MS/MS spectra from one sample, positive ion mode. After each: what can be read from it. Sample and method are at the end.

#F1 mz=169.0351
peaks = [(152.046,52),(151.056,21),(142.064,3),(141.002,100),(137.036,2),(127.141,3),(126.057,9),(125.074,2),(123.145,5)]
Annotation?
The ion is C5H5N4O3+. A better scan would help confirm this. Much of the strong signal is not assigned to this ion. Retention 189 s.

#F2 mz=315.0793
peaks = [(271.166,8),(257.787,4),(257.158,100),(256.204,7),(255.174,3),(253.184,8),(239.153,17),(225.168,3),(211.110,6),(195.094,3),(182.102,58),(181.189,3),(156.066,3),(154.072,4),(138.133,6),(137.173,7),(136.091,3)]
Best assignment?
Ion formula probably C10H16N2NaO8+. A better scan would help confirm this. Much of the strong signal is not assigned to this ion. Retention 190 s.

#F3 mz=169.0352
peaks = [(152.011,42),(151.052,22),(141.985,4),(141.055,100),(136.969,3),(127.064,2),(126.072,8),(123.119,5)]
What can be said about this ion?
The ion is C5H5N4O3+. A better scan would help confirm this. Much of the strong signal is not assigned to this ion. Retention 190 s.

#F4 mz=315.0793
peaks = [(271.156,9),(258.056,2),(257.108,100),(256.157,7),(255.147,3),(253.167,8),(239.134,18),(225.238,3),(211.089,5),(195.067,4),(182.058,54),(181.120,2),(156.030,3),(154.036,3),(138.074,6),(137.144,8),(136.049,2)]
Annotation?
Ion formula probably C10H16N2NaO8+. A better scan would help confirm this. Much of the strong signal is not assigned to this ion. Retention 191 s.

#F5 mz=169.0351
peaks = [(152.014,43),(151.078,21),(142.002,3),(141.042,100,"C4H5N4O2+ (CO lost)"),(137.012,3),(127.090,2),(126.056,7),(125.121,3),(123.104,4)]
Annotation?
Likely Uric acid, O=c1[nH]c(=O)c2[nH]c(O)nc2[nH]1 (C5H4N4O3, [M+H]+). Estimated probability 0.87. Retention 191 s.
Structure candidates for C5H4N4O3 [M+H]+, most likely first: 0.87 Uric acid, O=c1[nH]c(=O)c2[nH]c(O)nc2[nH]1; 0.13 none of these

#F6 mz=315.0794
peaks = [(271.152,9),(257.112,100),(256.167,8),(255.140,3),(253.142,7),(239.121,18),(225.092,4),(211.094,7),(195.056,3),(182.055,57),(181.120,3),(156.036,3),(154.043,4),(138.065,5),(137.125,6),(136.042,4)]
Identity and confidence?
Ion formula probably C10H16N2NaO8+. A better scan would help confirm this. Much of the strong signal is not assigned to this ion. Retention 192 s.

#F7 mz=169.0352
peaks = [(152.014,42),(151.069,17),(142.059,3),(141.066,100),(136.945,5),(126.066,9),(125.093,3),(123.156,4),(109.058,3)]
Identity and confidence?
The ion is C5H5N4O3+. A better scan would help confirm this. Much of the strong signal is not assigned to this ion. Retention 192 s.

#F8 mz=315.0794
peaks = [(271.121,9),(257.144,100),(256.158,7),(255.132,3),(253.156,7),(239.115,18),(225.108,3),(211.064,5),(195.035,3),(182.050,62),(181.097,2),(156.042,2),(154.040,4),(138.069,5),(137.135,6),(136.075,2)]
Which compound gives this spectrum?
The ion is C10H16N2NaO8+. A better scan would help confirm this. Much of the strong signal is not assigned to this ion. Retention 193 s.

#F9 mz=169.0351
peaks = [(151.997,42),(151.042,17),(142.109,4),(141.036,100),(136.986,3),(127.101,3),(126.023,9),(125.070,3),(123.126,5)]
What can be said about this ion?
The ion is C5H5N4O3+. A better scan would help confirm this. Much of the strong signal is not assigned to this ion. Retention 193 s.

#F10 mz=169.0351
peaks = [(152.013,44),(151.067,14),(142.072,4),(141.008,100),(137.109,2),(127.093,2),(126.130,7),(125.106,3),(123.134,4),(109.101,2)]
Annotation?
The ion is C5H5N4O3+. A better scan would help confirm this. Much of the strong signal is not assigned to this ion. Retention 194 s.

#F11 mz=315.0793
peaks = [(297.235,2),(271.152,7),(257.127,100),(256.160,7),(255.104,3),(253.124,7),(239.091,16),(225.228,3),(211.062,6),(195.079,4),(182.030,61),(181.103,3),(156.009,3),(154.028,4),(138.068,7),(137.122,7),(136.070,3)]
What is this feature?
Ion formula probably C10H16N2NaO8+. A better scan would help confirm this. Much of the strong signal is not assigned to this ion. Retention 194 s.

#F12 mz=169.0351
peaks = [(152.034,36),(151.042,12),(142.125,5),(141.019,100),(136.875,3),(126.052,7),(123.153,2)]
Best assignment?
Ion formula probably C5H5N4O3+. A better scan would help confirm this. Much of the strong signal is not assigned to this ion. Retention 195 s.

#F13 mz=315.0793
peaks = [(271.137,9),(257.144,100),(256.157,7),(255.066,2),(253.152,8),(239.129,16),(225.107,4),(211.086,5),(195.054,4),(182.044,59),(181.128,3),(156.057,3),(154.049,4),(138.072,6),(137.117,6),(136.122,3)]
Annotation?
The ion is C10H16N2NaO8+. A better scan would help confirm this. Much of the strong signal is not assigned to this ion. Retention 195 s.

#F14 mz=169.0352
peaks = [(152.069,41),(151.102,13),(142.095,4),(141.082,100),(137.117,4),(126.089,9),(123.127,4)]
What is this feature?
Ion formula probably C5H5N4O3+. A better scan would help confirm this. Much of the strong signal is not assigned to this ion. Retention 196 s.

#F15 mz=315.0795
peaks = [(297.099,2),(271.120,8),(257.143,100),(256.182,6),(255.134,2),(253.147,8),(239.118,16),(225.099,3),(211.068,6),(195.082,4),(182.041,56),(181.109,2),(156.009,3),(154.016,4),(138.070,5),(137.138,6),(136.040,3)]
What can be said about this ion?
Ion formula probably C10H16N2NaO8+. A better scan would help confirm this. Much of the strong signal is not assigned to this ion. Retention 196 s.

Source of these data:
Mass spectrometer: LTQ Orbitrap Velos (Thermo Scientific)
Run type: pooled QC
Dataset: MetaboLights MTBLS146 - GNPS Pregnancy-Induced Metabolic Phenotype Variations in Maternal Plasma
